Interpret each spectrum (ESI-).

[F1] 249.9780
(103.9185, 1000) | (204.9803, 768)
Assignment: Reads as inorganic or metal-containing ion. A better scan would help confirm this. Estimated probability 0.78. The spectrum may be mixed. Retention time: 230 s. CE 21.5.

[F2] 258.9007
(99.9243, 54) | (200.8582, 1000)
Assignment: Reads as inorganic or metal-containing ion. A better scan would help confirm this. Estimated probability 0.78. Retention time: 231 s. CE 21.5.

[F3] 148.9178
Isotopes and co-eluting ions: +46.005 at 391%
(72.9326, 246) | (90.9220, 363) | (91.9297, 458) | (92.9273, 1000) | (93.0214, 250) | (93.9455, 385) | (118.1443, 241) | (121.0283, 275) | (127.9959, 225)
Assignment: Reads as inorganic or metal-containing ion. Estimated probability 0.80. Retention time: 231 s. CE 21.5.

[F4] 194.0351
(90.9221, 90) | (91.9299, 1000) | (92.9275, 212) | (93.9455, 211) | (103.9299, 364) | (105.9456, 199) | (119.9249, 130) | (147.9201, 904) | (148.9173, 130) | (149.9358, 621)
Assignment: Reads as inorganic or metal-containing ion. Estimated probability 0.80. The spectrum may be mixed. Retention time: 231 s. CE 21.5.

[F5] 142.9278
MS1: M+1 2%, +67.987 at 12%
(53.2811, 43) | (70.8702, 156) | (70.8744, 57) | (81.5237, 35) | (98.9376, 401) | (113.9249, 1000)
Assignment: Reads as inorganic or metal-containing ion. A better scan would help confirm this. Estimated probability 0.78. Retention time: 232 s. CE 21.5.

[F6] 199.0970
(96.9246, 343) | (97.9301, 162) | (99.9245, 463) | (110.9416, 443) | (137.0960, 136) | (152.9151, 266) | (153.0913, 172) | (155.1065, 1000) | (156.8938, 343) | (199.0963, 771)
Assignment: Mass differences fit CO2 to 155.1065. No confident formula. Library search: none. The spectrum may be mixed. Retention time: 233 s. CE 21.5.

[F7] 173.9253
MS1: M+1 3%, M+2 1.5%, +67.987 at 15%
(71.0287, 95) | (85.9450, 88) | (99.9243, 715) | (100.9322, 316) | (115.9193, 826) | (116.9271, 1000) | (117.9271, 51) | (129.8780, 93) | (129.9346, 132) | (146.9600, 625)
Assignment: Reads as inorganic or metal-containing ion. Estimated probability 0.80. Retention time: 234 s. CE 21.5.

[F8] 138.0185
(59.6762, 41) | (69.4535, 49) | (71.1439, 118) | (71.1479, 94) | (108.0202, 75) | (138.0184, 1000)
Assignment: Reads as inorganic or metal-containing ion. A better scan would help confirm this. Estimated probability 0.78. Retention time: 234 s. CE 21.5.

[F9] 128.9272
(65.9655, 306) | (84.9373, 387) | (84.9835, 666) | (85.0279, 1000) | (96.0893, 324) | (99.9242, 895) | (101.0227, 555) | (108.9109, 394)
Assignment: Reads as inorganic or metal-containing ion. A better scan would help confirm this. Estimated probability 0.78. The spectrum may be mixed. Retention time: 234 s. CE 21.5.

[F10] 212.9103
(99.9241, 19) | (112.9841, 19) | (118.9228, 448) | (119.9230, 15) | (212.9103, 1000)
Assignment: Reads as inorganic or metal-containing ion. Estimated probability 0.80. Retention time: 235 s. CE 21.5.

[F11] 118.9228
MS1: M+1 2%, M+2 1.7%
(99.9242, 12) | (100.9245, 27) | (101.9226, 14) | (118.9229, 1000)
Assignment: Reads as inorganic or metal-containing ion. Estimated probability 0.80. Retention time: 235 s. CE 21.5.

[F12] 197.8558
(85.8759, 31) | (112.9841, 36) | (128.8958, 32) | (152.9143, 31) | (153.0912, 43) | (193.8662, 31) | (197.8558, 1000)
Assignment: Reads as inorganic or metal-containing ion. Estimated probability 0.65. Retention time: 236 s. CE 21.5.

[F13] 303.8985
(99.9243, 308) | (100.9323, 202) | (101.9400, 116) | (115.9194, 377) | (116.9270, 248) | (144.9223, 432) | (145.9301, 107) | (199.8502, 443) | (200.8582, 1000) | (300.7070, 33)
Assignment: Reads as inorganic or metal-containing ion. Estimated probability 0.80. Retention time: 236 s. CE 21.5.

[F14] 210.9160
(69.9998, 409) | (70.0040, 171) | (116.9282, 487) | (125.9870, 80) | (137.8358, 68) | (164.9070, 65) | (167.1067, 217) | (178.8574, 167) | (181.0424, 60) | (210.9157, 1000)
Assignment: Reads as inorganic or metal-containing ion. A better scan would help confirm this. Estimated probability 0.78. Retention time: 237 s. CE 21.5.

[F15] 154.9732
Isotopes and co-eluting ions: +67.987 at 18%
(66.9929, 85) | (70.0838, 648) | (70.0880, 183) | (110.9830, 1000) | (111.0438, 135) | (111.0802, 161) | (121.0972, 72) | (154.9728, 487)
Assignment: Reads as inorganic or metal-containing ion. A better scan would help confirm this. Estimated probability 0.78. Retention time: 237 s. CE 21.5.

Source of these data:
Source: Solanum lycopersicum
MS platform: Thermo Q Exactive Plus Orbitrap
Preparation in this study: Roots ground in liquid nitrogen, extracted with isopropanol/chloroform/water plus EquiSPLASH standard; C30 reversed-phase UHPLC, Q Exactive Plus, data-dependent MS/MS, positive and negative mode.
Run details: treatment: control (no waterlogging); material: roots; strain: Moneymaker; method: C30 reversed phase, negative mode; extract: isopropanol/chloroform/methanol lipid extraction
Project: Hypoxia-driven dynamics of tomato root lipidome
